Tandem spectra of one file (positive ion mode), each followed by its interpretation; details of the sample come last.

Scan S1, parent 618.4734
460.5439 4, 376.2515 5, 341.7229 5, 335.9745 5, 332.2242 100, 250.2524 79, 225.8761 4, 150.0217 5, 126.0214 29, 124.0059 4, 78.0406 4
Tentatively Flavocristamide A, CC(C)CCCCCCCCCC=CC(O)C(CS(=O)(=O)O)NC(=O)CC(O)CCCCCCCCCCCC(C)C or a related isomer (C34H67NO6S, [M+H]+). Likely class: Fatty Acyls. Confidence 0.52. RT = 18.8 min.
Fragment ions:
- 124.0059 = C2H6NO3S+
- 126.0214 = C2H8NO3S+
- 150.0217 = C4H8NO3S+
- 250.2524 = C17H32N+
- 332.2242 = C17H34NO3S+
- 376.2515 = C19H38NO4S+
Chance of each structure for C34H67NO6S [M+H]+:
- 42% Flavocristamide A, CC(C)CCCCCCCCCC=CC(O)C(CS(=O)(=O)O)NC(=O)CC(O)CCCCCCCCCCCC(C)C
- 5% CCCCCCCCCCCCC=CC(O)C(CS(=O)(=O)O)NC(=O)C(O)CCCCCCCCCCCCCCC
- 53% something else

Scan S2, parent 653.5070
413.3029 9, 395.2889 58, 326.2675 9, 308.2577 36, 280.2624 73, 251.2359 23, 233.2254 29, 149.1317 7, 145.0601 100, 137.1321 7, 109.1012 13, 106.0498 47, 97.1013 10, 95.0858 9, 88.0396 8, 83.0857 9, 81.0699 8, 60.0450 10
Tentatively CCCCCC=CCCCCCCCC(=O)OC(CCCCCCCC)CCCCCCCC(=O)NCC(=O)NC(CO)C(=O)O or a related isomer (C37H68N2O7, [M+H]+). Likely class: Carboxylic acids and derivatives. Confidence 0.53. RT = 19.0 min.
Fragment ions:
- 60.0450 = C2H6NO+
- 81.0699 = C6H9+
- 83.0857 = C6H11+
- 88.0396 = C3H6NO2+
- 95.0858 = C7H11+
- 97.1013 = C7H13+
- 106.0498 = C3H8NO3+
- 109.1012 = C8H13+
- 137.1321 = C10H17+
- 145.0601 = C5H9N2O3+
- 149.1317 = C11H17+
- 233.2254 = C17H29+
- 251.2359 = C17H31O+
- 280.2624 = C18H34NO+
- 308.2577 = C19H34NO2+
- 395.2889 = C22H39N2O4+
Chance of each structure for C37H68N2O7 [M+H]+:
- 30% CC(C)CCCCCCCC=CCCC(=O)OC(CCCCCCCCCCCC(C)C)CC(=O)NCC(=O)NC(CO)C(=O)O
- 8% CCCCCC=CCCCCCCCC(=O)OC(CCCCCCCC)CCCCCCCC(=O)NCC(=O)NC(CO)C(=O)O
- 62% something else

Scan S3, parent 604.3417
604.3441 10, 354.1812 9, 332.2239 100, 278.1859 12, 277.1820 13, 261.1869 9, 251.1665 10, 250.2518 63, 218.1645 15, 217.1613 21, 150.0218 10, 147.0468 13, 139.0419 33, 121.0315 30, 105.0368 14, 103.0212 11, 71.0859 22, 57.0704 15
Fragments with one fitting formula: 71.0859 C5H11+, 57.0704 C4H9+. Candidate ion formulas, none certain: C29H54N3O6S2+, score 0.45. RT = 19.5 min

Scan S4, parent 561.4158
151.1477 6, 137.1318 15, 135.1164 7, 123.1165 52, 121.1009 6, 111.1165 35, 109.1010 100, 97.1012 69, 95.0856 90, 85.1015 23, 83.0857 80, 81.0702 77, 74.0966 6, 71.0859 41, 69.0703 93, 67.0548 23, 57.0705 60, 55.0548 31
Best ion formula, uncertain: C31H61O6S+. This ion alone may not settle the call. Confidence 0.77. RT = 19.7 min.
Fragment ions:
- 55.0548 = C4H7+
- 57.0705 = C4H9+
- 67.0548 = C5H7+
- 69.0703 = C5H9+
- 71.0859 = C5H11+
- 81.0702 = C6H9+
- 83.0857 = C6H11+
- 85.1015 = C6H13+
- 95.0856 = C7H11+
- 97.1012 = C7H13+
- 109.1010 = C8H13+
- 111.1165 = C8H15+
- 121.1009 = C9H13+
- 135.1164 = C10H15+
- 137.1318 = C10H17+
- 151.1477 = C11H19+

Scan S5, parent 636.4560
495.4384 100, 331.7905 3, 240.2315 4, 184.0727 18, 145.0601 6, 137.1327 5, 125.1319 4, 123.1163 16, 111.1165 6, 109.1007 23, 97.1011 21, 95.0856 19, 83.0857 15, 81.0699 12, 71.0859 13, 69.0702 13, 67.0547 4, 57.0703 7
Composition C33H67NO8P+; not identified further. Confidence 1.00. RT = 20.0 min.
Fragment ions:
- 57.0703 = C4H9+
- 69.0702 = C5H9+
- 71.0859 = C5H11+
- 81.0699 = C6H9+
- 83.0857 = C6H11+
- 95.0856 = C7H11+
- 97.1011 = C7H13+
- 109.1007 = C8H13+
- 111.1165 = C8H15+
- 125.1319 = C9H17+
- 137.1327 = C10H17+
- 184.0727 = C5H15NO4P+
- 240.2315 = C15H30NO+

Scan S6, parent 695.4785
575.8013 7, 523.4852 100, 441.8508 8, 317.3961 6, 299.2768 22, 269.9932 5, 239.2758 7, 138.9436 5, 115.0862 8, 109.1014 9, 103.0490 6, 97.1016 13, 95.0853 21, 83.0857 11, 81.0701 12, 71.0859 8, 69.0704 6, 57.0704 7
Fragments with one fitting formula: 115.0862 C5H11N2O+, 109.1014 C8H13+, 97.1016 C7H13+, 95.0853 C7H11+, 83.0857 C6H11+, 81.0701 C6H9+, 71.0859 C5H11+. RT = 20.1 min

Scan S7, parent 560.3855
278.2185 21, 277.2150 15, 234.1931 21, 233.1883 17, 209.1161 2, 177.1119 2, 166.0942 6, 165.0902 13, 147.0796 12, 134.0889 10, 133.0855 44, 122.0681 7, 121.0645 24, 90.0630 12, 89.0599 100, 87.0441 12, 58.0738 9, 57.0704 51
[M+H]+ of C30H54O9; best candidate, uncertain: Anapoe-X-114, CC(C)(C)CC(C)(C)c1ccc(OCCOCCOCCOCCOCCOCCOCCOCCO)cc1. The selected precursor is its M+1 isotope peak. Confidence 0.58. RT = 20.2 min

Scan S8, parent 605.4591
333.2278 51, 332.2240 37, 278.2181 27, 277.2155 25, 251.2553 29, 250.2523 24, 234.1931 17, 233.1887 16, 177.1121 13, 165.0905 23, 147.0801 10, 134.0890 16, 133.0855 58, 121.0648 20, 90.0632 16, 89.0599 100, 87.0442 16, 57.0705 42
Best ion formula, uncertain: C33H65O9+. Confidence 0.83. RT = 20.2 min.
Fragment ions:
- 57.0705 = C4H9+
- 87.0442 = C4H7O2+
- 121.0648 = C8H9O+
- 147.0801 = C10H11O+
- 165.0905 = C10H13O2+
- 277.2155 = C18H29O2+
- 333.2278 = C17H33O6+

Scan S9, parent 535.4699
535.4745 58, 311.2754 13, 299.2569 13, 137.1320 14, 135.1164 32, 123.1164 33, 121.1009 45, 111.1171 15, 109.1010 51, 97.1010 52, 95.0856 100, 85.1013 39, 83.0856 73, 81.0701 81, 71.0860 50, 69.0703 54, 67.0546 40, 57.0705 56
Ion C34H63O4+, likely [M+H-H2O]+ of C34H64O5; structure open. Likely class: Glycerolipids. Confidence 0.81. RT = 20.5 min.
Fragment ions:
- 57.0705 = C4H9+
- 67.0546 = C5H7+
- 69.0703 = C5H9+
- 71.0860 = C5H11+
- 81.0701 = C6H9+
- 83.0856 = C6H11+
- 85.1013 = C6H13+
- 95.0856 = C7H11+
- 97.1010 = C7H13+
- 109.1010 = C8H13+
- 111.1171 = C8H15+
- 121.1009 = C9H13+
- 135.1164 = C10H15+
- 137.1320 = C10H17+
- 299.2569 = C18H35O3+
- 535.4745 = C34H63O4+ (precursor)

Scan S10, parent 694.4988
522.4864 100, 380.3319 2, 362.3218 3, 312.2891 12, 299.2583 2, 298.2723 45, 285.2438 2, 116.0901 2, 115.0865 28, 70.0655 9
Fragments with one fitting formula: 115.0865 C5H11N2O+, 70.0655 C4H8N+. RT = 20.6 min

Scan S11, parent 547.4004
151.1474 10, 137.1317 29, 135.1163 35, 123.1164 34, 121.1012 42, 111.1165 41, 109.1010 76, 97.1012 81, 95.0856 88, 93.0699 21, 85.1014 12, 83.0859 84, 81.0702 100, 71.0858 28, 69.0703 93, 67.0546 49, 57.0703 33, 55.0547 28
Candidate ion formulas, none certain: C30H59O6S+, score 0.70. The first would be C30H58O6S as [M+H]+. Under C30H59O6S+: fragment formulas: 151.1474 C11H19+, 137.1317 C10H17+, 135.1163 C10H15+, 121.1012 C9H13+, 111.1165 C8H15+, 109.1010 C8H13+, 97.1012 C7H13+, 95.0856 C7H11+, 93.0699 C7H9+, 85.1014 C6H13+, 83.0859 C6H11+, 81.0702 C6H9+, 71.0858 C5H11+, 69.0703 C5H9+, 67.0546 C5H7+, 57.0703 C4H9+, 55.0547 C4H7+. RT = 20.8 min

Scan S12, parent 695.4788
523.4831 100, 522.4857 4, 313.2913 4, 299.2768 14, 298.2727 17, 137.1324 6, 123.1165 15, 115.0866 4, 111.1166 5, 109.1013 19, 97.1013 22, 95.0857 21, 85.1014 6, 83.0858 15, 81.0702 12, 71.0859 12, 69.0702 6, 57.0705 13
Best ion formula, uncertain: C36H68N2NaO9+. This ion alone may not settle the call. Confidence 0.51. RT = 20.9 min.
Fragment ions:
- 57.0705 = C4H9+
- 69.0702 = C5H9+
- 71.0859 = C5H11+
- 81.0702 = C6H9+
- 83.0858 = C6H11+
- 85.1014 = C6H13+
- 95.0857 = C7H11+
- 97.1013 = C7H13+
- 109.1013 = C8H13+
- 111.1166 = C8H15+
- 137.1324 = C10H17+
- 298.2727 = C18H36NO2+

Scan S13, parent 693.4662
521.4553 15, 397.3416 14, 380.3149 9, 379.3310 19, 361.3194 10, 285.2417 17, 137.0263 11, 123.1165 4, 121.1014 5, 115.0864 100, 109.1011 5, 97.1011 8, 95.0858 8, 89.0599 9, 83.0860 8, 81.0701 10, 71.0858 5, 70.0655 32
Fragments with one fitting formula: 115.0864 C5H11N2O+, 97.1011 C7H13+, 95.0858 C7H11+, 89.0599 C4H9O2+, 81.0701 C6H9+, 70.0655 C4H8N+. Candidate ion formulas, none certain: C38H65N2O9+, score 0.09. RT = 21.0 min

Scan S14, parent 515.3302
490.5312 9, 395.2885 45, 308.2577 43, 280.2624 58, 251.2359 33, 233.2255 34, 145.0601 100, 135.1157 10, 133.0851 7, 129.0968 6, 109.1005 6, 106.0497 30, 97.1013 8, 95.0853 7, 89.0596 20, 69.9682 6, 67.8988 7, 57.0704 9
Ion C26H47N2O8+, likely [M+H]+ of C26H46N2O8; structure open. Confidence 0.80. RT = 21.1 min.
Fragment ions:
- 57.0704 = C4H9+
- 89.0596 = C4H9O2+
- 95.0853 = C7H11+
- 97.1013 = C7H13+
- 106.0497 = C3H8NO3+
- 109.1005 = C8H13+
- 133.0851 = C6H13O3+
- 135.1157 = C10H15+
- 145.0601 = C5H9N2O3+
- 233.2255 = C17H29+
- 251.2359 = C17H31O+
- 280.2624 = C18H34NO+
- 308.2577 = C19H34NO2+

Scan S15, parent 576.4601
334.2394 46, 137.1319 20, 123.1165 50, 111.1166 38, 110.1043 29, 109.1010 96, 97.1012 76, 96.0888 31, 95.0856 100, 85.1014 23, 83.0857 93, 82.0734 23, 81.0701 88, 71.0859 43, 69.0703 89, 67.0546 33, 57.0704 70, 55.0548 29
Best ion formula, uncertain: C32H66NO5S+. This scan alone may not settle the call. Confidence 0.84. RT = 21.1 min.
Fragment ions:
- 55.0548 = C4H7+
- 57.0704 = C4H9+
- 67.0546 = C5H7+
- 69.0703 = C5H9+
- 71.0859 = C5H11+
- 81.0701 = C6H9+
- 83.0857 = C6H11+
- 85.1014 = C6H13+
- 95.0856 = C7H11+
- 97.1012 = C7H13+
- 109.1010 = C8H13+
- 111.1166 = C8H15+
- 137.1319 = C10H17+

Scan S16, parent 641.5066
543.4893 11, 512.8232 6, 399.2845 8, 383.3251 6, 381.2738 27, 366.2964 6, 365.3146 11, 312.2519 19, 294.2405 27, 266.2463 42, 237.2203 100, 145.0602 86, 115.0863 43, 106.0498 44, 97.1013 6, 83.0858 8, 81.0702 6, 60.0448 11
Ion C36H69N2O7+, likely [M+H]+ of C36H68N2O7; structure open. Likely class: Carboxylic acids and derivatives. Confidence 0.96. RT = 21.1 min.
Fragment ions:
- 60.0448 = C2H6NO+
- 81.0702 = C6H9+
- 83.0858 = C6H11+
- 97.1013 = C7H13+
- 106.0498 = C3H8NO3+
- 115.0863 = C5H11N2O+
- 145.0602 = C5H9N2O3+
- 237.2203 = C16H29O+
- 365.3146 = C22H41N2O2+
- 381.2738 = C21H37N2O4+
- 383.3251 = C22H43N2O3+
- 399.2845 = C21H39N2O5+
- 543.4893 = C35H63N2O2+ (loss of CH6O5)
Chance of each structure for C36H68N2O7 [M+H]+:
- 10% CC(C)CCCCCCCCCCCC(=O)OC(CCCCCCCCCCC(C)C)CC(=O)NCC(=O)NC(CO)C(=O)O
- 8% Topostin D (D640), CCCCCCCCCCCCCC(CC(=O)NCC(=O)NC(CO)C(=O)O)OC(=O)CCCCCCCCCCCC(C)C
- 82% something else

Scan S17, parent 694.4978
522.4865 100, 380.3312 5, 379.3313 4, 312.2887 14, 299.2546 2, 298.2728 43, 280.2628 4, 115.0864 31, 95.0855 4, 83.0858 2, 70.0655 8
Fragments with one fitting formula: 115.0864 C5H11N2O+, 70.0655 C4H8N+. RT = 21.2 min

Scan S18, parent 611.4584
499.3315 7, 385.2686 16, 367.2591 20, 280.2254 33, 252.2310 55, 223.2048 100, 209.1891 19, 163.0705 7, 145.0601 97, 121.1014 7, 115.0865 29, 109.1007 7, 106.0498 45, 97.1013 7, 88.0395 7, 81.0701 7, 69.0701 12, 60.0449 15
Tentatively CCCCC=CCCCCCCCC(=O)OC(CCCCCCC)CCCCCCC(=O)NCC(=O)NC(CO)C(=O)O or a related isomer (C34H62N2O7, [M+H]+). Confidence 0.52. RT = 21.2 min.
Fragment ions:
- 60.0449 = C2H6NO+
- 69.0701 = C5H9+
- 81.0701 = C6H9+
- 88.0395 = C3H6NO2+
- 97.1013 = C7H13+
- 106.0498 = C3H8NO3+
- 109.1007 = C8H13+
- 115.0865 = C5H11N2O+
- 121.1014 = C9H13+
- 145.0601 = C5H9N2O3+
- 163.0705 = C5H11N2O4+
- 209.1891 = C14H25O+
- 223.2048 = C15H27O+
- 252.2310 = C16H30NO+
- 367.2591 = C20H35N2O4+
- 385.2686 = C20H37N2O5+
Chance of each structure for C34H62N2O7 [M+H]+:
- 35% CCCCC=CCCCCCCCC(=O)OC(CCCCCCC)CCCCCCC(=O)NCC(=O)NC(CO)C(=O)O
- 65% something else

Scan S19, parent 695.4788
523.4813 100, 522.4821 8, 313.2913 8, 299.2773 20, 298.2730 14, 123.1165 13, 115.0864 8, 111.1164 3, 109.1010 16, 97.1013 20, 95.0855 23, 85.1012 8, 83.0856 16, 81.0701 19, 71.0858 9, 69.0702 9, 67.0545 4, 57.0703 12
Fragments with one fitting formula: 115.0864 C5H11N2O+, 109.1010 C8H13+, 97.1013 C7H13+, 95.0855 C7H11+, 85.1012 C6H13+, 83.0856 C6H11+, 81.0701 C6H9+, 71.0858 C5H11+, 69.0702 C5H9+, 57.0703 C4H9+. RT = 21.2 min

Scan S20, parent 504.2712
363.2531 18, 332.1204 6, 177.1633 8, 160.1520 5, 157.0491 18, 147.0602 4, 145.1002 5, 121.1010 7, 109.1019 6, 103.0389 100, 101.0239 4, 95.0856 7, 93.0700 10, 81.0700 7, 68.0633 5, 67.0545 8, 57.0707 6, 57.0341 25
Best ion formula, uncertain: C24H43NO8P+. Likely class: Glycerophospholipids. Confidence 0.81. RT = 21.3 min.
Fragment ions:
- 57.0341 = C3H5O+
- 57.0707 = C4H9+
- 67.0545 = C5H7+
- 81.0700 = C6H9+
- 93.0700 = C7H9+
- 95.0856 = C7H11+
- 101.0239 = C4H5O3+
- 103.0389 = C4H7O3+
- 109.1019 = C8H13+
- 121.1010 = C9H13+
- 145.1002 = C11H13+
- 157.0491 = C7H9O4+
- 177.1633 = C13H21+
- 363.2531 = C22H35O4+ (loss of C2H8NO4P)

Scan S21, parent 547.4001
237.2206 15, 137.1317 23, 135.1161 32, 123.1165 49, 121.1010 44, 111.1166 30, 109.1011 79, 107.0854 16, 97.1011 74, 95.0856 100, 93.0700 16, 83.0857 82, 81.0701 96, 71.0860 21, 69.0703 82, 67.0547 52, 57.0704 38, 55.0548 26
Candidate ion formulas, none certain: C30H59O6S+, score 0.78. The first would be C30H58O6S as [M+H]+. Under C30H59O6S+: main product ions: 237.2206 C16H29O+, 137.1317 C10H17+, 135.1161 C10H15+, 121.1010 C9H13+, 111.1166 C8H15+, 109.1011 C8H13+, 107.0854 C8H11+, 97.1011 C7H13+, 95.0856 C7H11+, 93.0700 C7H9+, 83.0857 C6H11+, 81.0701 C6H9+, 71.0860 C5H11+, 69.0703 C5H9+, 67.0547 C5H7+, 57.0704 C4H9+, 55.0548 C4H7+. RT = 21.3 min

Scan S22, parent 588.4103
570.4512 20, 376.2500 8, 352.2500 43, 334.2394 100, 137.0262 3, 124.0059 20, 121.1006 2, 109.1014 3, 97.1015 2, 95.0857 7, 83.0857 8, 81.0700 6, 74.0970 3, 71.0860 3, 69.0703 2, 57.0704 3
Fragments with one fitting formula: 95.0857 C7H11+, 83.0857 C6H11+, 81.0700 C6H9+. RT = 21.7 min

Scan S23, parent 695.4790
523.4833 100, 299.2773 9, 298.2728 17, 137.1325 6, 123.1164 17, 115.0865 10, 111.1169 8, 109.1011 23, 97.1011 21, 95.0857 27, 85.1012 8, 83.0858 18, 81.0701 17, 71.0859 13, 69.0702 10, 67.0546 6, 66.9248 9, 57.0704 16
Fragments with one fitting formula: 137.1325 C10H17+, 115.0865 C5H11N2O+, 111.1169 C8H15+, 109.1011 C8H13+, 97.1011 C7H13+, 95.0857 C7H11+, 85.1012 C6H13+, 83.0858 C6H11+, 81.0701 C6H9+, 71.0859 C5H11+, 69.0702 C5H9+, 67.0546 C5H7+. RT = 21.8 min

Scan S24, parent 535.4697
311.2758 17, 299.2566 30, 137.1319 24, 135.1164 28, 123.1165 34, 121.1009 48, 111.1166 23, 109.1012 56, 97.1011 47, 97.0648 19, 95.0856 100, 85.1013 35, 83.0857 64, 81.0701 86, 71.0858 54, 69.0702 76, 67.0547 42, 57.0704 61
Ion C34H63O4+, likely [M+H-H2O]+ of C34H64O5; structure open. Likely class: Glycerolipids. Confidence 0.81. RT = 21.8 min.
Fragment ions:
- 57.0704 = C4H9+
- 67.0547 = C5H7+
- 69.0702 = C5H9+
- 71.0858 = C5H11+
- 81.0701 = C6H9+
- 83.0857 = C6H11+
- 85.1013 = C6H13+
- 95.0856 = C7H11+
- 97.0648 = C6H9O+
- 97.1011 = C7H13+
- 109.1012 = C8H13+
- 111.1166 = C8H15+
- 121.1009 = C9H13+
- 135.1164 = C10H15+
- 137.1319 = C10H17+

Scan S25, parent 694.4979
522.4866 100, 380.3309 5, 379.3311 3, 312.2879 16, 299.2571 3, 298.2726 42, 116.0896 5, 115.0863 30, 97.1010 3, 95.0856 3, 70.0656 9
Best ion formula, uncertain: C36H73NO9P+. This ion alone may not settle the call. Confidence 0.54. RT = 21.8 min.
Fragment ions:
- 70.0656 = C4H8N+
- 380.3309 = C27H42N+
- 522.4866 = C33H64NO3+ (loss of C3H9O6P)

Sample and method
Organism: Maribacter aestuarii
Mass spectrometer: Q Exactive Plus
Preparation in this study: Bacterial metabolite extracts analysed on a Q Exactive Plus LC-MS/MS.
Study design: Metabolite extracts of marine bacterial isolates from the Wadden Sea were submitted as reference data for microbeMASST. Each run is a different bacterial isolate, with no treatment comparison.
Run details: setting: Wadden Sea isolate; material: bacterial metabolite extract
Dataset: microbeMASST submission MPI Bremen
